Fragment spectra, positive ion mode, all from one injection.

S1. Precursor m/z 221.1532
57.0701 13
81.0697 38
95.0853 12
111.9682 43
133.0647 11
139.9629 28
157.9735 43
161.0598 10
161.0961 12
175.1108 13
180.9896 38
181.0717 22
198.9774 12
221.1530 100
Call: Ion formula probably C14H21O2+. Observed at 397 s.

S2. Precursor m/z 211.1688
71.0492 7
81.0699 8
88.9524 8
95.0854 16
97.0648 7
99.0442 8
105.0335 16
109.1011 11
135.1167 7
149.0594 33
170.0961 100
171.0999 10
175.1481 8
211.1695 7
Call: Ion C13H23O2+, likely [M+H]+ of C13H22O2; structure open. Much of the strong signal is not assigned to this ion. Observed at 397 s.

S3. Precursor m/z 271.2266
57.0700 71 C4H9+
62.0602 100
69.0699 32 C5H9+
81.0699 53 C6H9+
83.0854 48 C6H11+
95.0854 58 C7H11+
97.1011 43 C7H13+
109.1010 59 C8H13+
123.1166 30 C9H15+
127.1116 45 C8H15O+
135.0027 48
217.1956 30 C16H25+ (loss of 3 H2O)
235.2047 17 C16H27O+ (loss of 2 H2O)
271.2262 42 C16H31O3+ (precursor)
Call: Ion C16H31O3+, likely [M+H]+ of C16H30O3; structure open. Estimated probability 0.87. Observed at 400 s.
Candidates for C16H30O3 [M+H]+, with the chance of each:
9-Oxohexadecanoic acid, CCCCCCCC(=O)CCCCCCCC(=O)O 19%
other 81%

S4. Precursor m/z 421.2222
96.8747 4
123.9053 2
146.9812 5
198.2527 3
207.9246 3
267.8605 3
341.2655 100 C18H38NaO4+ (loss of SO3)
342.2686 12
Call: [M+Na]+ of C18H38O7S; probably 2-[2-(2-dodecoxyethoxy)ethoxy]ethyl hydrogen sulfate, CCCCCCCCCCCCOCCOCCOCCOS(=O)(=O)O or a near isomer. Estimated probability 0.72. Observed at 401 s.
Candidates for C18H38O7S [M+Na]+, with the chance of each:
2-[2-(2-dodecoxyethoxy)ethoxy]ethyl hydrogen sulfate, CCCCCCCCCCCCOCCOCCOCCOS(=O)(=O)O 72%
other 28%

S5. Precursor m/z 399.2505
55.0546 15 C4H7+
57.0702 42 C4H9+ (*CCCC)
73.0283 6 C3H5O2+
83.0853 15 C6H11+
89.0596 14 C4H9O2+
101.0598 6 C5H9O2+
101.0961 20 C6H13O+ (*CCOCCCC)
129.0545 6 C6H9O3+
199.0728 50 C6H16O5P+
296.2951 6
299.1623 25 C12H28O6P+ (*OP(=O)(OCCOCCCC)OCCOCCCC)
309.2784 23
311.2939 100
372.2068 27
Call: [M+H]+ of C18H39O7P: Tri(butoxyethyl)phosphate, CCCCOCCOP(=O)(OCCOCCCC)OCCOCCCC. Estimated probability 0.90. Observed at 402 s.
Candidates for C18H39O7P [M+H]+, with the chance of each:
Tri(butoxyethyl)phosphate, CCCCOCCOP(=O)(OCCOCCCC)OCCOCCCC 90%
other 10%

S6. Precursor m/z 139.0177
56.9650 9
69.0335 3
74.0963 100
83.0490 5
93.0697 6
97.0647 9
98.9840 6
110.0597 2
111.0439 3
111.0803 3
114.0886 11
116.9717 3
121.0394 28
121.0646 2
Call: No confident formula. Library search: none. Observed at 396 s.

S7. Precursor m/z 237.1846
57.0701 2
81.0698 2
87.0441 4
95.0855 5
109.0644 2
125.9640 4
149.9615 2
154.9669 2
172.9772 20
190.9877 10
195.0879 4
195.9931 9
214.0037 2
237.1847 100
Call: Ion C15H25O2+, likely [M+H]+ of C15H24O2; structure open. Observed at 400 s.

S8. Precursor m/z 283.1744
57.0700 29 C4H9+
69.0698 10 C5H9+
71.0856 9 C5H11+
81.0698 10 C6H9+
83.0853 10 C6H11+
89.0595 100 C4H9O2+
95.0853 30 C7H11+
97.0643 9 C6H9O+
97.1011 12 C7H13+
133.0855 40 C6H13O3+
177.1126 9 C8H17O4+
229.1222 8
242.2473 9
265.1434 9
Call: Ion C12H27O7+, likely [M+H]+ of C12H26O7; structure open. Estimated probability 0.73. Observed at 404 s.
Candidates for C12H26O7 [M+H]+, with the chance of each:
Hexaethylene glycol, OCCOCCOCCOCCOCCOCCO 11%
CC(O)OC(C)OC(C)OC(C)OC(C)OC(C)O (in silico) 7%
other 82%

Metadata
Mass spectrometer: Q Exactive
Method: C18 positive ESI Q Exactive Plus
Run type: blank
Title: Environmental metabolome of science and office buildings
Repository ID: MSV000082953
